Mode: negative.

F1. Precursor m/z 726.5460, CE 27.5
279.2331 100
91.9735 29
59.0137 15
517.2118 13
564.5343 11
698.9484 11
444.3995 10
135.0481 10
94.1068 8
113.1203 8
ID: Probably PE O-36:3, C41H78NO7P, as [M-H]-. tR 11.0 min.
Peak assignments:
  564.5343 = C36H70NO3-
  279.2331 = C18H31O2-
  59.0137 = C2H3O2-

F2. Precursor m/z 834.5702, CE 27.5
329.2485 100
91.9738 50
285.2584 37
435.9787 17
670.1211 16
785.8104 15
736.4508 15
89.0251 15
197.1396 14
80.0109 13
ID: By mass alone: 89.0251 C3H5O3-. tR 12.3 min.

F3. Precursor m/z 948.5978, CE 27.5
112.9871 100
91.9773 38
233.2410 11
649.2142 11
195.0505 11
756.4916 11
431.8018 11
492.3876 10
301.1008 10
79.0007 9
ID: Tentative composition C52H87NO12P-. tR 12.1 min.

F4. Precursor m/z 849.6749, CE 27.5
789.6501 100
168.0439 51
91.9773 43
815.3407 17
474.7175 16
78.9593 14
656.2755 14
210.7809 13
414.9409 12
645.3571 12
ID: [M+HCOO]- of SM 40:0;O3, C45H93N2O7P. This scan alone may not settle the call. tR 14.1 min.
Peak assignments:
  789.6501 = C44H90N2O7P- loss of C2H4O2
  168.0439 = C4H11NO4P-
  78.9593 = O3P-

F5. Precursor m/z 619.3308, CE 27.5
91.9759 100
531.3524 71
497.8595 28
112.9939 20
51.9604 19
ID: Formula candidates: C34H53O6P2- (score 0.26, explains 70%). tR 10.3 min.

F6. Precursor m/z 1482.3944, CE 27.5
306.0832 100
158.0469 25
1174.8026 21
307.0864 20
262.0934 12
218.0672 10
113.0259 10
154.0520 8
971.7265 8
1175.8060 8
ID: By mass alone: 154.0520 C7H8NO3-, 113.0259 C5H5O3-. The spectrum may be mixed. tR 12.5 min.

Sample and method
Organism: Mus musculus
MS platform: Thermo Q Exactive Orbitrap
Material: blood plasma
Treatment: dimethyl fumarate
Medium: high-fat diet
Sample: sample source: Plasma; diet: HFD; chromatography: Reversed phase; Thermo Acclaim C30 (150 x 2.1mm,3um)
Dataset: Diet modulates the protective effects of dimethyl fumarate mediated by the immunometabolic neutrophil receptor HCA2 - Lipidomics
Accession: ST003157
